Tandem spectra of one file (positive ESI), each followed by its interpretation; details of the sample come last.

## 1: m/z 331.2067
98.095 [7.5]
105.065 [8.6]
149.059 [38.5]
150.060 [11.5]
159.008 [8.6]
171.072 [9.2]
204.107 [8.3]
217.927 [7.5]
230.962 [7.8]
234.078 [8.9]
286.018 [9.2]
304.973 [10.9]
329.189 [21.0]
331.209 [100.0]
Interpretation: Not annotated. It comes off at 188 s.

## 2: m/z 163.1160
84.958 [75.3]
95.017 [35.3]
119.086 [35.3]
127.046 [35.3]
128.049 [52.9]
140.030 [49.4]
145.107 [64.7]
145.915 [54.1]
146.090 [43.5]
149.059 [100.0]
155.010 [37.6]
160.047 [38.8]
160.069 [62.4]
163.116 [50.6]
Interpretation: Mass differences fit NH3 to 146.090. It comes off at 228 s.

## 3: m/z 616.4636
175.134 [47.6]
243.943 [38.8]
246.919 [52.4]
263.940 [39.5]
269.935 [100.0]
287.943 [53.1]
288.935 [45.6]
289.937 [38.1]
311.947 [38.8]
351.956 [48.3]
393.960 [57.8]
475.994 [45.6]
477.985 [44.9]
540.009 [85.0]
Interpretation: Composition C30H66NO11+; not identified further. A better scan would help confirm this. Some main peaks are unassigned, so the spectrum may be mixed. It comes off at 291 s.

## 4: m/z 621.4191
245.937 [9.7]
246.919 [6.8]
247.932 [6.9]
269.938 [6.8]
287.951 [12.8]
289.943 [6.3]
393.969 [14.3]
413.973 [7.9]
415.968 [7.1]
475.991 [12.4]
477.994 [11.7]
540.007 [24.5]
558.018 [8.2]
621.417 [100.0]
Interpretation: Best ion formula, uncertain: C30H62NaO11+. Another ion of the same compound would help confirm this. It comes off at 292 s.

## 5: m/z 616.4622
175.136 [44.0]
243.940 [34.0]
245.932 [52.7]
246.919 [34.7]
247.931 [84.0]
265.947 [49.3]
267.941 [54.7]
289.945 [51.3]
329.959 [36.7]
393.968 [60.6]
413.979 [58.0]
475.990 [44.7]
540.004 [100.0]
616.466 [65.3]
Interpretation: Best ion formula, uncertain: C30H66NO11+. A better scan would help confirm this. Some main peaks are unassigned, so the spectrum may be mixed. It comes off at 293 s.

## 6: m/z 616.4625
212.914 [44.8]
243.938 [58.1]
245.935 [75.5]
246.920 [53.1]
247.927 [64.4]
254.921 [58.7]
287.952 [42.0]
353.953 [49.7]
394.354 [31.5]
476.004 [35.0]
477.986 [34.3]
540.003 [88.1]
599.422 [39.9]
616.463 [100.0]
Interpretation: Best ion formula, uncertain: C30H66NO11+. A better scan would help confirm this. Some main peaks are unassigned, so the spectrum may be mixed. It comes off at 294 s.

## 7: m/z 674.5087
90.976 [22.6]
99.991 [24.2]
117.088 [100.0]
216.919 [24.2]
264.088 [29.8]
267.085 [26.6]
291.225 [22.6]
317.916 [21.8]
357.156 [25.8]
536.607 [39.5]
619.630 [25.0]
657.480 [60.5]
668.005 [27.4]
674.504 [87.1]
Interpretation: Best ion formula, uncertain: C33H72NO12+. A better scan would help confirm this. Some main peaks are unassigned, so the spectrum may be mixed. It comes off at 309 s.

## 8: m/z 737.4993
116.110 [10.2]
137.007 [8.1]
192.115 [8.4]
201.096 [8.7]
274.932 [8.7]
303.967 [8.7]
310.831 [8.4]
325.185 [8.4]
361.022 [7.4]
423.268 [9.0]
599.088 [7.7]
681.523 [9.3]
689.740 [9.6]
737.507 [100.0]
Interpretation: Best ion formula, uncertain: C36H74NaO13+. Another ion of the same compound would help confirm this. It comes off at 323 s.

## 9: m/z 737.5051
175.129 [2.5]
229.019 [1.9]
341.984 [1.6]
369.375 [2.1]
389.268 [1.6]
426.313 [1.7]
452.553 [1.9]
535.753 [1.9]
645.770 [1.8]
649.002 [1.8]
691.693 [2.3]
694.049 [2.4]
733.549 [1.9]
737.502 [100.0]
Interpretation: Composition C36H74NaO13+; not identified further. Another ion of the same compound would help confirm this. It comes off at 325 s.

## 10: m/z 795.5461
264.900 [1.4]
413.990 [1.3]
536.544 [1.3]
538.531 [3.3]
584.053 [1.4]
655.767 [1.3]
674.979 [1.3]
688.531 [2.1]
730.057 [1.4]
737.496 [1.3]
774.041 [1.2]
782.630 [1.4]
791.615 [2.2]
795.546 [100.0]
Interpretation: Best ion formula, uncertain: C39H80NaO14+. Another ion of the same compound would help confirm this. It comes off at 342 s.

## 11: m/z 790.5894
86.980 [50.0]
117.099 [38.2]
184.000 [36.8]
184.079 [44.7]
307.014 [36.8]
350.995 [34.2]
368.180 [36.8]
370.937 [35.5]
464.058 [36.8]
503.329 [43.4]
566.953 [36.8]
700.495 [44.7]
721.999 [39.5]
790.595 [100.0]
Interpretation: Best ion formula, uncertain: C39H84NO14+. Another ion of the same compound would help confirm this. Some main peaks are unassigned, so the spectrum may be mixed. It comes off at 344 s.

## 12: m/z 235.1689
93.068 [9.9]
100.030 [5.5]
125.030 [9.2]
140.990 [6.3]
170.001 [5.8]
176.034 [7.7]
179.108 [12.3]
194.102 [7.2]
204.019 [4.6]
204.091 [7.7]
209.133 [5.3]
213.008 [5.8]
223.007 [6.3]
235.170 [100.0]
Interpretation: Best ion formula, uncertain: C15H23O2+. A better scan would help confirm this. It comes off at 346 s.

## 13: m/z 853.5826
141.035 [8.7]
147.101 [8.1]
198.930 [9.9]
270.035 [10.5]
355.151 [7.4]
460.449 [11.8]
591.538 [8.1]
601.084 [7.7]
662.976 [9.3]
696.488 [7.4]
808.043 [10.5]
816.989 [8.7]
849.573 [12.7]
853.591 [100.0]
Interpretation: Best ion formula, uncertain: C42H86NaO15+. Another ion of the same compound would help confirm this. It comes off at 355 s.

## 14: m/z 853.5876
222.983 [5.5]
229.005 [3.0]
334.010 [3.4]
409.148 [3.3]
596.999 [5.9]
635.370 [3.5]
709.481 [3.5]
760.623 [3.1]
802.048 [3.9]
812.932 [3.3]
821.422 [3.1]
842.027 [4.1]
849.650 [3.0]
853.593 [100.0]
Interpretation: Composition C42H86NaO15+; not identified further. Another ion of the same compound would help confirm this. It comes off at 356 s.

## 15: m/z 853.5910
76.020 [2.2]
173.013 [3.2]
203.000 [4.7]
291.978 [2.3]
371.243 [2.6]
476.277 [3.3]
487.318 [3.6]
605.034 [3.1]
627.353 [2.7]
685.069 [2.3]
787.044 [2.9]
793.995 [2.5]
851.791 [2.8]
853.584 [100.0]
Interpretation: Composition C42H86NaO15+; not identified further. Another ion of the same compound would help confirm this. It comes off at 357 s.

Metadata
Instrument: impact
Method: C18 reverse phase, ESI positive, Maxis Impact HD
Run type: blank
Project: Malawi Legume Study
